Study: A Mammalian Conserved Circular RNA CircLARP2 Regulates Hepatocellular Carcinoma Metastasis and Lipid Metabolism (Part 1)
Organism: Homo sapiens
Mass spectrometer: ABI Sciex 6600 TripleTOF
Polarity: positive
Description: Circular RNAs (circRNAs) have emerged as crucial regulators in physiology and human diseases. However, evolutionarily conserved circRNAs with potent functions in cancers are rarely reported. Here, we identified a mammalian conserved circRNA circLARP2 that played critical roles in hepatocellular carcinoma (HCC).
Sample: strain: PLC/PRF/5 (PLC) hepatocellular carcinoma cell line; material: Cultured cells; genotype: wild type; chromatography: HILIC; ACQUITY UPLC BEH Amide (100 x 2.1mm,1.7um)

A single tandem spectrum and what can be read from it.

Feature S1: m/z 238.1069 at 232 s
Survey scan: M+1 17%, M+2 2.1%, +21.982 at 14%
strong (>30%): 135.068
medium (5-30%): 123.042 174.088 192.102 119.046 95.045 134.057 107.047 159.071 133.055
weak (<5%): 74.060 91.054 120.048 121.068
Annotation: [M+H]+ of C12H15NO4; best candidate, uncertain: 3-(4-hydroxyphenyl)-2-(2-oxopropylamino)propanoic acid, CC(=O)CNC(Cc1ccc(O)cc1)C(=O)O. Class: Carboxylic acids and derivatives. This scan alone may not settle the call.
Peak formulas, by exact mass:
  74.060 C3H8NO+
  91.054 C7H7+
  192.102 C11H14NO2+ (loss of CH2O2)
Structure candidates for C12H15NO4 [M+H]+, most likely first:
  3-(4-hydroxyphenyl)-2-(2-oxopropylamino)propanoic acid, CC(=O)CNC(Cc1ccc(O)cc1)C(=O)O, p=59%
  not listed, p=41%
